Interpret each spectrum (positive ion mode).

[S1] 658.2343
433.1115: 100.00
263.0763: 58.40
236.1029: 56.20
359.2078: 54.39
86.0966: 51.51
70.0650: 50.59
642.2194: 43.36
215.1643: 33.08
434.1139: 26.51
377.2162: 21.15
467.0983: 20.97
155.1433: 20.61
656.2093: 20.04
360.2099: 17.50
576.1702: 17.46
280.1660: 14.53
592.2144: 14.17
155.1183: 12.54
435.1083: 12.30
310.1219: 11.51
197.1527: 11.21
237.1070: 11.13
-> By mass alone: 86.0966 C5H12N+, 70.0650 C4H8N+. Commonly read as 86.0966 (leucine or isoleucine immonium), 70.0650 (proline immonium), though other structures fit. Eluted at 15.8 min.

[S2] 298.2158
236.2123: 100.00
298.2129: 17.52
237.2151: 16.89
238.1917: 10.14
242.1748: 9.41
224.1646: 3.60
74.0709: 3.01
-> Formula candidates: C15H28N3O3+ 0.17. Precursor loses C2H4O2 to 238.1917. Eluted at 16.4 min.

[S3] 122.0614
105.0449: 100.00
77.0385: 64.75 <C6H5+ (CH3NO lost)>
94.0652: 59.72 <C6H8N+ (CO lost)>
93.0575: 18.68 <C6H7N+•>
122.0604: 18.02
95.0493: 15.37 <C6H7O+ (HCN lost)>
80.0492: 9.66 <C5H6N+ (C2H2O lost)>
106.0481: 7.57
78.0420: 7.41
65.0386: 3.62
78.0331: 3.17
67.0545: 3.14
-> Ion C7H8NO+, likely [M+H]+ of C7H7NO; structure open. Eluted at 16.5 min.
Structure candidates for C7H7NO [M+H]+, most likely first: 4-Aminobenzaldehyde, Nc1ccc(C=O)cc1, p=0.18 | Formanilide, O=CNc1ccccc1, p=0.09 | 3-aminobenzaldehyde, Nc1cccc(C=O)c1, p=0.05 | none of these, p=0.68

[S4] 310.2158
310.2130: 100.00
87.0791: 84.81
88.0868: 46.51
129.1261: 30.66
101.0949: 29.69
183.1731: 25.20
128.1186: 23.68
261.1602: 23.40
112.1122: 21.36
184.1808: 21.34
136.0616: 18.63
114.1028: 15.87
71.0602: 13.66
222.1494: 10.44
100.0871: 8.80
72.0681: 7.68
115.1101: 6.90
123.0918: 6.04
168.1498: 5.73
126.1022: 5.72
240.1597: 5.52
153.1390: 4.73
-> Formula candidates: C16H28N3O3+ 0.85. Top candidate: [M+H]+ of C16H27N3O3. If C16H28N3O3+: fragments: 261.1602 C15H21N2O2+, 240.1597 C13H22NO3+, 222.1494 C13H20NO2+, 184.1808 C10H22N3+, 168.1498 C9H18N3+, 153.1390 C9H17N2+, 128.1186 C6H14N3+, 126.1022 C6H12N3+, 123.0918 C7H11N2+, 114.1028 C5H12N3+, 112.1122 C7H14N+, 100.0871 C4H10N3+, 88.0868 C3H10N3+, 71.0602 C3H7N2+. Eluted at 15.6 min.

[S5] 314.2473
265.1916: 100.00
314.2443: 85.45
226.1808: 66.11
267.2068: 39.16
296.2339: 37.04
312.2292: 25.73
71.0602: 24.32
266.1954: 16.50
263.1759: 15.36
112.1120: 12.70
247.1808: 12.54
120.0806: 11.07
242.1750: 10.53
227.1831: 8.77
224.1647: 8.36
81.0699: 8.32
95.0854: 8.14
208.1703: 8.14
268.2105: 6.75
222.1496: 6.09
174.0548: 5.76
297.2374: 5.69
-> Formula candidates: C16H32N3O3+ 0.90. Top candidate: [M+H]+ of C16H31N3O3. If C16H32N3O3+: peaks explained: 296.2339 C16H30N3O2+, 267.2068 C15H27N2O2+, 265.1916 C15H25N2O2+, 247.1808 C15H23N2O+, 242.1750 C13H24NO3+, 226.1808 C13H24NO2+, 224.1647 C13H22NO2+, 222.1496 C13H20NO2+, 208.1703 C13H22NO+, 120.0806 C8H10N+, 112.1120 C7H14N+, 95.0854 C7H11+, 81.0699 C6H9+, 71.0602 C3H7N2+. Precursor loses H2O to 296.2339. Eluted at 15.8 min.

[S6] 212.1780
212.1757: 100.00 <C11H22N3O+ precursor>
95.0854: 77.10 <C7H11+>
210.1284: 33.76
70.0649: 25.15 <C4H8N+>
181.0768: 23.51
135.1178: 21.42 <C10H15+ (CH7N3O lost)>
93.0697: 20.74 <C7H9+>
195.0919: 19.79
187.1223: 18.46
196.1122: 18.46
198.0802: 16.66
84.9596: 15.82
86.0963: 15.42 <C5H12N+>
71.0490: 14.61 <C4H7O+>
195.1497: 13.70 <C11H19N2O+ (NH3 lost)>
179.1071: 10.85
170.1553: 8.57
114.0919: 8.41 <C6H12NO+ (C5H10N2 lost)>
96.0891: 7.65
107.0857: 7.57 <C8H11+>
98.0598: 6.85 <C5H8NO+>
182.0800: 6.65
-> Best ion formula, uncertain: C11H22N3O+. Eluted at 15.6 min.
Structure candidates for C11H21N3O [M+H]+, most likely first: 6-epi-monanchorin, CCCCCC1OC2CCC1NC(=N)N2, p=0.08 | [(Z)-(5-methyl-2-propan-2-ylcyclohexylidene)amino]urea, CC1CCC(C(C)C)C(=NNC(N)=O)C1, p=0.04 | none of these, p=0.88

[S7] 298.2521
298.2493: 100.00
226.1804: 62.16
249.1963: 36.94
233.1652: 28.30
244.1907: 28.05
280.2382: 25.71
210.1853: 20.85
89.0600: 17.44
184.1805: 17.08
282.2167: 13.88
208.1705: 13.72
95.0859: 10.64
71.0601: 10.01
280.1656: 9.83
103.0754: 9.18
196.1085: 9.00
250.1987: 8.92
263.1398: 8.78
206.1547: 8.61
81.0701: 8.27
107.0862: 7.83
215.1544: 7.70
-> Formula candidates: C16H32N3O2+ 0.86. Top candidate: [M+H]+ of C16H31N3O2. If C16H32N3O2+: assigned ions: 282.2167 C15H28N3O2+, 280.2382 C16H30N3O+, 249.1963 C15H25N2O+, 226.1804 C13H24NO2+, 210.1853 C13H24NO+, 208.1705 C13H22NO+, 206.1547 C13H20NO+, 184.1805 C10H22N3+, 107.0862 C8H11+, 103.0754 C5H11O2+, 95.0859 C7H11+, 81.0701 C6H9+, 71.0601 C3H7N2+. Precursor loses H2O to 280.2382. Eluted at 15.4 min.

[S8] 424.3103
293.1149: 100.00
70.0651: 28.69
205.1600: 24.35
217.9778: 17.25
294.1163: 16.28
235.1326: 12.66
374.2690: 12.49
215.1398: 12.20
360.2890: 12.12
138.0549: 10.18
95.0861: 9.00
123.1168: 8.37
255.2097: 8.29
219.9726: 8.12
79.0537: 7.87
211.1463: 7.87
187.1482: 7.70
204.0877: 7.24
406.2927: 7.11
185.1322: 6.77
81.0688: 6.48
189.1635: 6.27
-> Best ion formula, uncertain: C24H42NO5+. Much of the strong signal is not assigned to this ion. Eluted at 16.2 min.

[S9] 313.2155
267.2070: 100.00 <C15H27N2O2+ (CH2O2 lost)>
112.1122: 28.71 <C7H14N+>
268.2100: 14.45
291.1304: 13.06
265.1920: 8.45 <C15H25N2O2+ (CH4O2 lost)>
273.1195: 7.04
226.1806: 6.13 <C13H24NO2+ (C3H5NO2 lost)>
198.1492: 5.83 <C11H20NO2+>
244.1914: 4.70 <C13H26NO3+ (C3H3NO lost)>
72.0806: 3.20
-> Ion C16H29N2O4+, likely [M+H]+ of C16H28N2O4; structure open. Eluted at 16.1 min.

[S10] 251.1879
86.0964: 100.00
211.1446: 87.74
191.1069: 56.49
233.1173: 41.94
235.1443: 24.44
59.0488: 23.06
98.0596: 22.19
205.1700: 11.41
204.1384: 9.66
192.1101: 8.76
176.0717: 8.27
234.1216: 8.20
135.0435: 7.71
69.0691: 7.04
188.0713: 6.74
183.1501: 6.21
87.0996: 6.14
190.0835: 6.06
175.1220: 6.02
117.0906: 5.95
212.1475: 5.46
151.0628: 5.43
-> By mass alone: 86.0964 C5H12N+, 59.0488 C3H7O+. Commonly read as 86.0964 (leucine or isoleucine immonium), though other structures fit. Eluted at 16.1 min.

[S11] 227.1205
227.1181: 100.00 <C14H15N2O+ precursor>
198.0789: 35.52 <C12H10N2O+•>
199.0820: 4.66
105.0702: 1.94 <C8H9+>
91.0546: 1.77 <C7H7+>
197.0716: 1.40
86.0961: 1.39
81.0334: 1.21
-> Best ion formula, uncertain: C14H15N2O+. Eluted at 15.6 min.

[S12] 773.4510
204.0869: 100.00 <C8H14NO5+>
186.0763: 20.17 <C8H12NO4+>
126.0551: 13.05 <C6H8NO2+>
424.3065: 11.21 <C24H42NO5+>
138.0551: 9.95 <C7H8NO2+>
205.0904: 9.58
168.0658: 8.63 <C8H10NO3+>
552.3538: 5.61 <C30H50NO8+>
406.2959: 3.59
534.3429: 3.45
425.3092: 3.23
-> Ion C38H65N2O14+, likely [M+H]+ of C38H64N2O14; structure open. Eluted at 16.2 min.

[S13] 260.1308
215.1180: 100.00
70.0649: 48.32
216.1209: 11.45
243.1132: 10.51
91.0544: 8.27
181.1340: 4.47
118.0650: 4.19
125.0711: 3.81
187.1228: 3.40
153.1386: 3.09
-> By mass alone: 70.0649 C4H8N+. Commonly read as 70.0649 (proline immonium), though other structures fit. Eluted at 16.3 min.

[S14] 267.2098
112.1123: 100.00 <C7H14N+>
211.1443: 54.44 <C11H19N2O2+ (C4H8 lost)>
59.0488: 27.49 <C3H7O+>
267.2072: 26.34 <C15H27N2O2+ precursor>
220.1333: 15.88
70.0644: 15.12 <C4H8N+>
117.0912: 12.16 <C6H13O2+>
207.1854: 12.02 <C13H23N2+ (C2H4O2 lost)>
84.0804: 10.88 <C5H10N+>
202.1095: 9.16
113.1158: 8.87
198.1494: 8.06 <C11H20NO2+ (C4H7N lost)>
230.1167: 7.73
86.0968: 7.44 <C5H12N+>
221.1352: 6.77
206.0830: 6.16
81.0697: 5.58 <C6H9+>
265.1334: 4.29
192.1401: 4.06
208.1850: 4.06
265.1917: 3.96
247.0550: 3.67
-> Best ion formula, uncertain: C15H27N2O2+. Eluted at 16.2 min.

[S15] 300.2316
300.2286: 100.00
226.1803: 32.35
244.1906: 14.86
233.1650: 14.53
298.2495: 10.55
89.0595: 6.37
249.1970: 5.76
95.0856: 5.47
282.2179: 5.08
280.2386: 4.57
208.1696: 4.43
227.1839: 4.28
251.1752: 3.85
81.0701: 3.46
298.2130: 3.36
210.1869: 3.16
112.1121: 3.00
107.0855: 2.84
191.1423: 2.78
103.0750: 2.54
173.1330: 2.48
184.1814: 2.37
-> Formula candidates: C15H30N3O3+ 0.80. Top candidate: [M+H]+ of C15H29N3O3. If C15H30N3O3+: peaks explained: 282.2179 C15H28N3O2+, 251.1752 C14H23N2O2+, 244.1906 C13H26NO3+, 233.1650 C14H21N2O+, 226.1803 C13H24NO2+, 210.1869 C13H24NO+, 208.1696 C13H22NO+, 191.1423 C13H19O+, 184.1814 C10H22N3+, 173.1330 C13H17+, 112.1121 C7H14N+, 107.0855 C8H11+, 103.0750 C5H11O2+, 95.0856 C7H11+, 81.0701 C6H9+. Precursor loses H2O to 282.2179. Eluted at 15.4 min.

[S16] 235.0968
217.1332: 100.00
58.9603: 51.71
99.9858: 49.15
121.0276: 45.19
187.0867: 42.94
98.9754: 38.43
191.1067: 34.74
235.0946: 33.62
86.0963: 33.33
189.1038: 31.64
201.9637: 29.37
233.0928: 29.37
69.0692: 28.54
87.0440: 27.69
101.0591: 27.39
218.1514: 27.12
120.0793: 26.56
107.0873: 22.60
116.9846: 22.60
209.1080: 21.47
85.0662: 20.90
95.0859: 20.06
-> By mass alone: 95.0859 C7H11+, 87.0440 C4H7O2+, 86.0963 C5H12N+, 69.0692 C5H9+. Commonly read as 86.0963 (leucine or isoleucine immonium), though other structures fit. Eluted at 16.6 min.

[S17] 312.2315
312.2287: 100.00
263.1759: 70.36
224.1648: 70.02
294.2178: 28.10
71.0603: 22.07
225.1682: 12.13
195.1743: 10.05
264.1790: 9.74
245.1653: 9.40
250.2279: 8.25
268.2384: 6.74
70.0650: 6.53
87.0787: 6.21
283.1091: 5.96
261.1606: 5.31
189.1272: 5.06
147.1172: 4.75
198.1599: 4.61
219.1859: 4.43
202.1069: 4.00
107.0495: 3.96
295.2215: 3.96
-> Formula candidates: C16H30N3O3+ 0.88. Top candidate: [M+H]+ of C16H29N3O3. If C16H30N3O3+: fragment formulas: 294.2178 C16H28N3O2+, 268.2384 C15H30N3O+, 263.1759 C15H23N2O2+, 250.2279 C15H28N3+, 245.1653 C15H21N2O+, 224.1648 C13H22NO2+, 219.1859 C14H23N2+, 198.1599 C10H20N3O+, 195.1743 C13H23O+, 189.1272 C13H17O+, 147.1172 C11H15+, 107.0495 C7H7O+, 71.0603 C3H7N2+, 70.0650 C4H8N+. Precursor loses H2O to 294.2178. Eluted at 15.3 min.

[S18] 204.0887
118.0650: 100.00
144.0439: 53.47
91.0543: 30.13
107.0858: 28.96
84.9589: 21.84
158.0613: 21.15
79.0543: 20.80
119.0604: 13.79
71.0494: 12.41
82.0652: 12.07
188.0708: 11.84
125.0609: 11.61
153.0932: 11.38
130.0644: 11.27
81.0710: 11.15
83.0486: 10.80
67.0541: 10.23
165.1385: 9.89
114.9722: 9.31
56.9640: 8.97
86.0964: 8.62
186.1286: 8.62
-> By mass alone: 125.0609 C7H9O2+, 119.0604 C7H7N2+, 86.0964 C5H12N+, 82.0652 C5H8N+, 79.0543 C6H7+, 67.0541 C5H7+. Eluted at 15.9 min.

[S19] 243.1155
215.1184: 100.00 <C13H15N2O+ (CO lost)>
70.0651: 72.90 <C4H8N+>
91.0543: 18.84 <C7H7+>
71.0602: 16.14 <C3H7N2+>
216.1217: 15.42
95.0859: 14.03 <C7H11+>
118.0652: 13.96 <C8H8N+>
119.0859: 10.60 <C9H11+>
172.1333: 8.54
187.1229: 8.07 <C12H15N2+ (C2O2 lost)>
137.0963: 7.71
243.1136: 6.22 <C14H15N2O2+ precursor>
72.0806: 6.13 <C4H10N+>
211.1450: 6.06
109.1015: 4.63
153.1384: 4.51
113.0712: 4.42 <C5H9N2O+>
86.0966: 4.13
154.1231: 3.69
146.0602: 3.49
93.0701: 3.43
-> Ion C14H15N2O2+, likely [M+H]+ of C14H14N2O2; structure open. Eluted at 15.2 min.
Structure candidates, most likely first: O=C1NC(=Cc2ccccc2)C(=O)N2CCCC12 as [M+H]+, p=0.41 | cyclo(-L-Phe-D-6-Hyp), O=C1C(Cc2ccccc2)N=C(O)C2(O)CCCN12 as [M+H-H2O]+, p=0.10 | O=C1NC(C(O)c2ccccc2)C(=O)N2CCCC12 as [M+H-H2O]+, p=0.06 | Penicillatide B, O=C1NC(O)(Cc2ccccc2)C(=O)N2CCCC12 as [M+H-H2O]+, p=0.04 | none of these, p=0.39

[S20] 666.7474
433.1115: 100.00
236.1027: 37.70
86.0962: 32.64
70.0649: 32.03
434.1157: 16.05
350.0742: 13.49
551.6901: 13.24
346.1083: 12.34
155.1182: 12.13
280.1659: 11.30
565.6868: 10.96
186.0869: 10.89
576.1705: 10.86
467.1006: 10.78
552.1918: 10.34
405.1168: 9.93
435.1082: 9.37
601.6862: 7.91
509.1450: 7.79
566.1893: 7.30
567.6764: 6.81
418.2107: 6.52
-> By mass alone: 86.0962 C5H12N+, 70.0649 C4H8N+. Commonly read as 86.0962 (leucine or isoleucine immonium), 70.0649 (proline immonium), though other structures fit. Eluted at 16.0 min.

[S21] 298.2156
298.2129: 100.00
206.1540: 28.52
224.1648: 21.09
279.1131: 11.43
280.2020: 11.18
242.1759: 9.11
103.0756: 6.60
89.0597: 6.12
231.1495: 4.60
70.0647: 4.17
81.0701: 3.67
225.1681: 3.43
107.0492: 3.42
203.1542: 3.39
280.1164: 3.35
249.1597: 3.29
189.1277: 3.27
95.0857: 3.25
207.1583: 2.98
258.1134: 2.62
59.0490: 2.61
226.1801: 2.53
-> Precursor loses H2O to 280.2020. By mass alone: 95.0857 C7H11+, 89.0597 C4H9O2+, 81.0701 C6H9+, 70.0647 C4H8N+, 59.0490 C3H7O+. Commonly read as 89.0597 (polyethylene glycol unit), though other structures fit. Eluted at 15.3 min.

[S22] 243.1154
215.1182: 100.00 <C13H15N2O+ (CO lost)>
70.0649: 74.51 <C4H8N+>
86.0964: 20.36
216.1210: 16.55
91.0542: 16.35 <C7H7+>
118.0654: 13.72 <C8H8N+>
181.1336: 10.04
113.0709: 9.34 <C5H9N2O+>
153.1393: 8.75
243.1136: 8.54 <C14H15N2O2+ precursor>
187.1229: 8.32 <C12H15N2+ (C2O2 lost)>
69.0697: 5.09 <C5H9+>
146.0601: 3.65
72.0804: 3.59
226.1914: 3.13
137.0705: 3.06
212.1281: 3.04
-> Ion C14H15N2O2+, likely [M+H]+ of C14H14N2O2; structure open. Eluted at 16.3 min.
Structure candidates, most likely first: O=C1NC(=Cc2ccccc2)C(=O)N2CCCC12 as [M+H]+, p=0.50 | O=C1NC(C(O)c2ccccc2)C(=O)N2CCCC12 as [M+H-H2O]+, p=0.07 | cyclo(tyrosyl-prolyl), O=C1NC(Cc2ccc(O)cc2)C(=O)N2CCCC12 as [M+H-H2O]+, p=0.06 | Penicillatide B, O=C1NC(O)(Cc2ccccc2)C(=O)N2CCCC12 as [M+H-H2O]+, p=0.04 | cyclo(-L-Phe-D-6-Hyp), O=C1C(Cc2ccccc2)N=C(O)C2(O)CCCN12 as [M+H-H2O]+, p=0.03 | none of these, p=0.30

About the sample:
Sample origin: Nocardia
MS platform: maXis
Preparation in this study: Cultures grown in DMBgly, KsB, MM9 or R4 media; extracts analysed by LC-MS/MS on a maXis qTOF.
Medium: MM9
Strain: IFM0406
Project: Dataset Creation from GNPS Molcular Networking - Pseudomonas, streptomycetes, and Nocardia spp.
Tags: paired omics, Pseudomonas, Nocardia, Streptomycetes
